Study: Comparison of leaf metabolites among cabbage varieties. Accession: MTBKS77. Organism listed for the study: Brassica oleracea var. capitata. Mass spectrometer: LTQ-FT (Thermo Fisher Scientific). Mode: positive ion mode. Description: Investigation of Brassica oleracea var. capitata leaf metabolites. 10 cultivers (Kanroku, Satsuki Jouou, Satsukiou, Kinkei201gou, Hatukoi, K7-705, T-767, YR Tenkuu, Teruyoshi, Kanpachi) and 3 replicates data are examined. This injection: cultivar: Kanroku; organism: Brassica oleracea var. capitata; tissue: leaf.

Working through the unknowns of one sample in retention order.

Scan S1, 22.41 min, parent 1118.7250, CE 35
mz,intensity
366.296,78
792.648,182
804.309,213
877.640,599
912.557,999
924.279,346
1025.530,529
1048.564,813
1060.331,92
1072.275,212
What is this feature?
Best ion formula, uncertain: C60H96N9O11+. This ion alone may not settle the call. Some main peaks are unassigned, so the spectrum may be mixed.

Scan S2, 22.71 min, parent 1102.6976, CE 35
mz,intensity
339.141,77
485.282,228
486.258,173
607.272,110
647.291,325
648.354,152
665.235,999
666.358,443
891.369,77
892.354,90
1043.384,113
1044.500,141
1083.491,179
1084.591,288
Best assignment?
[M+H]+ of C60H92N8O11; a weak lead is Aureobasidin A, CCC(C)C1NC(=O)C2CCCN2C(=O)C(Cc2ccccc2)N(C)C(=O)C(Cc2ccccc2)NC(=O)C(C(C)C)N(C)C(=O)C(C(C)CC)OC(=O)C(C(C)(C)O)N(C)C(=O)C(CC(C)C)NC(=O)C(C(C)C)N(C)C1=O or something close to it. What was isolated is the M+1 isotope of that ion. Estimated probability 0.52.

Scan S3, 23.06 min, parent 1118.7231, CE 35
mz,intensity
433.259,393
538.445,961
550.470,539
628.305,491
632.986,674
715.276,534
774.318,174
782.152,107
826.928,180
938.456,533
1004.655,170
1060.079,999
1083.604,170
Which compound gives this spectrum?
Best ion formula, uncertain: C60H96N9O11+. This ion alone may not settle the call. Some main peaks are unassigned, so the spectrum may be mixed.

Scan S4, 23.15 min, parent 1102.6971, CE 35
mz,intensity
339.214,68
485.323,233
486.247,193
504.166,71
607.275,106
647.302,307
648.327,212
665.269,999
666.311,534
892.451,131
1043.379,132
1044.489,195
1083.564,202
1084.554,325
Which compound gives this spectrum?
[M+H]+ of C60H92N8O11; a weak lead is Aureobasidin A, CCC(C)C1NC(=O)C2CCCN2C(=O)C(Cc2ccccc2)N(C)C(=O)C(Cc2ccccc2)NC(=O)C(C(C)C)N(C)C(=O)C(C(C)CC)OC(=O)C(C(C)(C)O)N(C)C(=O)C(CC(C)C)NC(=O)C(C(C)C)N(C)C1=O or something close to it. What was isolated is the M+1 isotope of that ion. Estimated probability 0.52.

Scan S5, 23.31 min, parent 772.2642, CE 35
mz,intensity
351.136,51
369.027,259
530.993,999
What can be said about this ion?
[M+NH4]+ of C34H42O19; a weak lead is 3',6-Disinapoylsucrose, COc1cc(C=CC(=O)OCC2OC(OC3(CO)OC(CO)C(O)C3OC(=O)C=Cc3cc(OC)c(O)c(OC)c3)C(O)C(O)C2O)cc(OC)c1O or something close to it. This scan alone may not settle the call. Estimated probability 0.53.
Assigned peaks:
  530.993: C18H11O19+
  351.136: C25H19O2+
Possible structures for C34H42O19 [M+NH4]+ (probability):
  3',6-Disinapoylsucrose, COc1cc(C=CC(=O)OCC2OC(OC3(CO)OC(CO)C(O)C3OC(=O)C=Cc3cc(OC)c(O)c(OC)c3)C(O)C(O)C2O)cc(OC)c1O (0.53)
  Sibiricose A4, COc1cc(C=CC(=O)OC2C(CO)OC(OC3(CO)OC(CO)C(O)C3OC(=O)C=Cc3cc(OC)c(O)c(OC)c3)C(O)C2O)cc(OC)c1O (0.03)
  something else (0.44)

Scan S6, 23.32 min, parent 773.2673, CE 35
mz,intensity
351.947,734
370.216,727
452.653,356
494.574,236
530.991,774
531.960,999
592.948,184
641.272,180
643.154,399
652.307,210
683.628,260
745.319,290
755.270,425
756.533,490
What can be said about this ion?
Best ion formula, uncertain: C34H46NO19+. What was isolated is the M+1 isotope of that ion.

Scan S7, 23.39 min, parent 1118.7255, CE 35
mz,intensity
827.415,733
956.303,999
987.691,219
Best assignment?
Best ion formula, uncertain: C60H96N9O11+. This ion alone may not settle the call. Some main peaks are unassigned, so the spectrum may be mixed.

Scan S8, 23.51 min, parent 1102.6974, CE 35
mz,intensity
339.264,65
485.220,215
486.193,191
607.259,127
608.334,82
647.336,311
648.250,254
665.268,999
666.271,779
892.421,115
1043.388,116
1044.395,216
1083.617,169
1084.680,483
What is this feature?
[M+H]+ of C60H92N8O11; a weak lead is Aureobasidin A, CCC(C)C1NC(=O)C2CCCN2C(=O)C(Cc2ccccc2)N(C)C(=O)C(Cc2ccccc2)NC(=O)C(C(C)C)N(C)C(=O)C(C(C)CC)OC(=O)C(C(C)(C)O)N(C)C(=O)C(CC(C)C)NC(=O)C(C(C)C)N(C)C1=O or something close to it. What was isolated is the M+1 isotope of that ion. Estimated probability 0.52.

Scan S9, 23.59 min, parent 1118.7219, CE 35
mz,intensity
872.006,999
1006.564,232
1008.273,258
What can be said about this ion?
Best ion formula, uncertain: C60H96N9O11+. This ion alone may not settle the call. Some main peaks are unassigned, so the spectrum may be mixed.

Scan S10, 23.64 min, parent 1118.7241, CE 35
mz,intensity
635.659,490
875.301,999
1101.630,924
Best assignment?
Best ion formula, uncertain: C60H96N9O11+. This ion alone may not settle the call. Some main peaks are unassigned, so the spectrum may be mixed.

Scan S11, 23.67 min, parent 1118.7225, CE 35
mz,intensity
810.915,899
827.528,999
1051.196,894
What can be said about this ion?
Best ion formula, uncertain: C60H96N9O11+. This ion alone may not settle the call. Some main peaks are unassigned, so the spectrum may be mixed.

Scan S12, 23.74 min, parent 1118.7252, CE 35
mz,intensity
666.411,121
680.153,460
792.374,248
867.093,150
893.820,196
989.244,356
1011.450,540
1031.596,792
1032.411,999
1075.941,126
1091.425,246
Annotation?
Best ion formula, uncertain: C60H96N9O11+. This ion alone may not settle the call. Some main peaks are unassigned, so the spectrum may be mixed.

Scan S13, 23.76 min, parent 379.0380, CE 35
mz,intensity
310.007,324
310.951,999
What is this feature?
Reads as inorganic or metal-containing ion. This scan alone may not settle the call. Estimated probability 0.78.

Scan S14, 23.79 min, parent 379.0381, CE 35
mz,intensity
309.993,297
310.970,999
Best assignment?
Reads as inorganic or metal-containing ion. This scan alone may not settle the call. Estimated probability 0.78.

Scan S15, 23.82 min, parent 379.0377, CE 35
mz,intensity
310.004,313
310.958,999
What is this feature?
Reads as inorganic or metal-containing ion. This scan alone may not settle the call. Estimated probability 0.78.
